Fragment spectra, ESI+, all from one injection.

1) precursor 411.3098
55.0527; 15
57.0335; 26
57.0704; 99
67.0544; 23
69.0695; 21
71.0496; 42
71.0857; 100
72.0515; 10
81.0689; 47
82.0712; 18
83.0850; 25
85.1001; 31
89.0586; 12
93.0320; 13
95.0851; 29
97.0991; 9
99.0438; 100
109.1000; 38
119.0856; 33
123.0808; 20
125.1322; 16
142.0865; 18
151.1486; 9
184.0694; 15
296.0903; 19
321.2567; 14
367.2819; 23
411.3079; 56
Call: Ion formula probably C24H43O5+. tR 494 s.
Assigned peaks: m/z 411.3079 precursor | m/z 321.2567 C24H33+ | m/z 151.1486 C11H19+ | m/z 125.1322 C9H17+ | m/z 123.0808 C8H11O+ | m/z 119.0856 C9H11+ | m/z 99.0438 C5H7O2+ | m/z 95.0851 C7H11+ | m/z 83.0850 C6H11+ | m/z 81.0689 C6H9+ | m/z 71.0857 C5H11+ | m/z 71.0496 C4H7O+ | m/z 69.0695 C5H9+ | m/z 67.0544 C5H7+ | m/z 57.0704 C4H9+ | m/z 57.0335 C3H5O+

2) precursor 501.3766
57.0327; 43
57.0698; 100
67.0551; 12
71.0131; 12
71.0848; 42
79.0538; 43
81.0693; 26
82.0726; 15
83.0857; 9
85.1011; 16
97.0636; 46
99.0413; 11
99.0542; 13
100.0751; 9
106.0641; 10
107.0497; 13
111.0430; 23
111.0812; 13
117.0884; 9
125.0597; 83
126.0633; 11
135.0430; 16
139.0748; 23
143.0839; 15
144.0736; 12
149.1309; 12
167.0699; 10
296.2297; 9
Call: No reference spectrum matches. No formula scored well. By mass alone: 125.0597 C7H9O2+, 111.0812 C7H11O+, 107.0497 C7H7O+, 106.0641 C7H8N+, 85.1011 C6H13+, 83.0857 C6H11+, 81.0693 C6H9+, 79.0538 C6H7+, 71.0848 C5H11+, 71.0131 C3H3O2+, 57.0698 C4H9+, 57.0327 C3H5O+. tR 496 s.

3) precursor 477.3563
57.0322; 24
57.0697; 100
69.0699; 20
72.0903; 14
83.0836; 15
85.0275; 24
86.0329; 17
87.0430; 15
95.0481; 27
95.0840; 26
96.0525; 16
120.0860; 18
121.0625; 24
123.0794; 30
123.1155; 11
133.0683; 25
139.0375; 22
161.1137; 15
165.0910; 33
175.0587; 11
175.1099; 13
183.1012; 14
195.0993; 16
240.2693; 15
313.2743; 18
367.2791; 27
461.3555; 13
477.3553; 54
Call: Ion formula probably C29H49O5+. This scan alone may not settle the call. tR 501 s.

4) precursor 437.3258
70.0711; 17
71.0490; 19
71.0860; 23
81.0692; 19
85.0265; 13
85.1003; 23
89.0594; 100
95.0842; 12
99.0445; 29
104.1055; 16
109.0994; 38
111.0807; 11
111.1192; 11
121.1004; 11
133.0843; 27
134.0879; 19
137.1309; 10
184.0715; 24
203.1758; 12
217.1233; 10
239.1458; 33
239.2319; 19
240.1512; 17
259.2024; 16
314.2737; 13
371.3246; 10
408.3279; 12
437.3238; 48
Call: Ion formula probably C26H45O5+. Another ion of the same compound would help confirm this. tR 503 s.

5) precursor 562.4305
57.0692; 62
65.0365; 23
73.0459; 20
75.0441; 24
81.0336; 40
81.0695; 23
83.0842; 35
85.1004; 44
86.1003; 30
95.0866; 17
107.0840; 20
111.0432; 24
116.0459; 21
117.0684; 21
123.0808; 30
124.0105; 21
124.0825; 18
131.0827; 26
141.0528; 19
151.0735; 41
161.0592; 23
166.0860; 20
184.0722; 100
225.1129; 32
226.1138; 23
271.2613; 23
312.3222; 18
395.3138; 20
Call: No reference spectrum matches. No formula scored well. By mass alone: 123.0808 C8H11O+, 85.1004 C6H13+, 81.0695 C6H9+, 81.0336 C5H5O+, 75.0441 C3H7O2+, 57.0692 C4H9+. tR 504 s.

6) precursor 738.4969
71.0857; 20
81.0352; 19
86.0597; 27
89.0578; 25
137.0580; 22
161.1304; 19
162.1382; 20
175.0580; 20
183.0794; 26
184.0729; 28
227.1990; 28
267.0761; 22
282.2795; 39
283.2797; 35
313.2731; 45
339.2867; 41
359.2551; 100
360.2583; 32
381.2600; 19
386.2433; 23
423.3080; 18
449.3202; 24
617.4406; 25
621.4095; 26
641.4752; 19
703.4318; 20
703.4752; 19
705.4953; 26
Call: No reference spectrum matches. No formula scored well. By mass alone: 86.0597 C4H8NO+, 71.0857 C5H11+. tR 505 s.

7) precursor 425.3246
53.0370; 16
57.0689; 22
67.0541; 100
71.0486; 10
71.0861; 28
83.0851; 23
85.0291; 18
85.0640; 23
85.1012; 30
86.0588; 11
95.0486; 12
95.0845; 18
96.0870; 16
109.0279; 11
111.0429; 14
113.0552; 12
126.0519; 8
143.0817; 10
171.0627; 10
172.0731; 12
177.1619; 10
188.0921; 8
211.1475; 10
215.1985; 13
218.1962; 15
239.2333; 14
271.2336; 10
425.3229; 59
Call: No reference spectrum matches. No formula scored well. By mass alone: 85.1012 C6H13+, 85.0291 C4H5O2+, 83.0851 C6H11+, 71.0861 C5H11+, 67.0541 C5H7+, 57.0689 C4H9+. tR 506 s.

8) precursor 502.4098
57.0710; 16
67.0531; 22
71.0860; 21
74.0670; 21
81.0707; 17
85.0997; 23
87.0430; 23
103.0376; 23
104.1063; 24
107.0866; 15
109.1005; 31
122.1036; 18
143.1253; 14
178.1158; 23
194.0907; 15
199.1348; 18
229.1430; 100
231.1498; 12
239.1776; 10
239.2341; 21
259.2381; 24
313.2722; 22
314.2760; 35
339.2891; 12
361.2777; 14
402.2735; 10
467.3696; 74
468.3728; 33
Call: Ion formula probably C28H56NO6+. tR 523 s.

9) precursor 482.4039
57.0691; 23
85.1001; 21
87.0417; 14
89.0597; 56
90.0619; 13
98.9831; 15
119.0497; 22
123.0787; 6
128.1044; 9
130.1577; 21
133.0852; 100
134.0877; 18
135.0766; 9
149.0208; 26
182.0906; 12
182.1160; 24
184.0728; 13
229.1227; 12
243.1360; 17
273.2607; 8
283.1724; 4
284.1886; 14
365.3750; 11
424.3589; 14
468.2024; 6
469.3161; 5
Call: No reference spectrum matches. No formula scored well. By mass alone: 89.0597 C4H9O2+, 57.0691 C4H9+. tR 547 s.

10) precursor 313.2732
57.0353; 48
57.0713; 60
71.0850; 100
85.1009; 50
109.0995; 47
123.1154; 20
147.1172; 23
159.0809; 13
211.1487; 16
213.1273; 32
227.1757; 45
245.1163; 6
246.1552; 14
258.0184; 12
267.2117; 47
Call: Composition C19H37O3+; not identified further. tR 550 s.

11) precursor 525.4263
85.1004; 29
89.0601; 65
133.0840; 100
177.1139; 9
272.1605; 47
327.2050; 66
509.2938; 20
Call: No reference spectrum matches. No formula scored well. By mass alone: 89.0601 C4H9O2+, 85.1004 C6H13+. tR 626 s.

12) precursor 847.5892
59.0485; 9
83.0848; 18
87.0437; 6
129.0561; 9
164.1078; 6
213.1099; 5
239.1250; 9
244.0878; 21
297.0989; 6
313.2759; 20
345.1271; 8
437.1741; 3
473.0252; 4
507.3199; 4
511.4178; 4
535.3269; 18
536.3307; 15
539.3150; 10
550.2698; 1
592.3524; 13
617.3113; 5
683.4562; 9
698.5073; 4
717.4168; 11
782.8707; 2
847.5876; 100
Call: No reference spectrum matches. No formula scored well. By mass alone: 164.1078 C10H14NO+, 87.0437 C4H7O2+, 83.0848 C6H11+, 59.0485 C3H7O+. tR 712 s.

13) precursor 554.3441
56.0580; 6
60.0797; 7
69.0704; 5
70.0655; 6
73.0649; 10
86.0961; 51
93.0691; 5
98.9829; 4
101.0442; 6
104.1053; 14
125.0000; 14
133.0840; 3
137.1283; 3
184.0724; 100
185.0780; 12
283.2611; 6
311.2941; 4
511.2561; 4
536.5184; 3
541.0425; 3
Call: Tentatively the lipid PC 18:0;O (C26H52NO9P, [M+H]+). tR 870 s.
Assigned peaks: m/z 184.0724 C5H15NO4P+ | m/z 125.0000 C2H6O4P+ | m/z 93.0691 C7H9+ | m/z 86.0961 C5H12N+ | m/z 73.0649 C4H9O+ | m/z 70.0655 C4H8N+ | m/z 69.0704 C5H9+

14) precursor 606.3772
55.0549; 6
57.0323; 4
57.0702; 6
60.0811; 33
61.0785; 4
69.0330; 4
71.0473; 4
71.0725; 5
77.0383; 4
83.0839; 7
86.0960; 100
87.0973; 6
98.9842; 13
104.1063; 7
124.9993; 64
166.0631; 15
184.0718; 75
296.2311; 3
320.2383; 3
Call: Tentatively the lipid PC 22:2;O (C30H56NO9P, [M+H]+). tR 877 s.
Assigned peaks: m/z 166.0631 C5H13NO3P+ | m/z 124.9993 C2H6O4P+ | m/z 104.1063 C5H14NO+ | m/z 98.9842 H4O4P+ | m/z 86.0960 C5H12N+ | m/z 77.0383 C6H5+ | m/z 60.0811 C3H10N+ | m/z 57.0702 C4H9+ | m/z 55.0549 C4H7+

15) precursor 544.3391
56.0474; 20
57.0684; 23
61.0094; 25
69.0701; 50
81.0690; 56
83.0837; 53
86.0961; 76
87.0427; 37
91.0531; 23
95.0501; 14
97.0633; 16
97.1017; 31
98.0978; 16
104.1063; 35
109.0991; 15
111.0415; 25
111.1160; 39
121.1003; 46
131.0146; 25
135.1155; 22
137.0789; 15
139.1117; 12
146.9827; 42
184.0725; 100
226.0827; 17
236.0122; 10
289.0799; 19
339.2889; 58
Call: Ion formula probably C26H52NNaO7P+. Another ion of the same compound would help confirm this. tR 878 s.
Assigned peaks: m/z 339.2889 C21H39O3+ | m/z 289.0799 C10H19NaO6P+ | m/z 139.1117 C9H15O+ | m/z 121.1003 C9H13+ | m/z 111.1160 C8H15+ | m/z 111.0415 C4H8NaO2+ | m/z 104.1063 C5H14NO+ | m/z 97.1017 C7H13+ | m/z 97.0633 C4H10NaO+ | m/z 95.0501 C6H7O+ | m/z 86.0961 C5H12N+ | m/z 81.0690 C6H9+ | m/z 69.0701 C5H9+

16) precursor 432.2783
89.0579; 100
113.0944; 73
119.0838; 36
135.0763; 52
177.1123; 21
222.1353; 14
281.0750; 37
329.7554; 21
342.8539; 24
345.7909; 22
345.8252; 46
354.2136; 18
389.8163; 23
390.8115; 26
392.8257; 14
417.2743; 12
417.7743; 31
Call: Ion formula probably C18H42NO10+. This scan alone may not settle the call. Much of the strong signal is not assigned to this ion. tR 920 s.

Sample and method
Organism or sample type: Tunicata
Acquired on: 6545 Q-TOF LC/MS
Preparation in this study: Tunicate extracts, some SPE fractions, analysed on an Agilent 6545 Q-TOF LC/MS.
Material: tunicate
Method: Agilent 6545 Q-TOF LC/MS
Data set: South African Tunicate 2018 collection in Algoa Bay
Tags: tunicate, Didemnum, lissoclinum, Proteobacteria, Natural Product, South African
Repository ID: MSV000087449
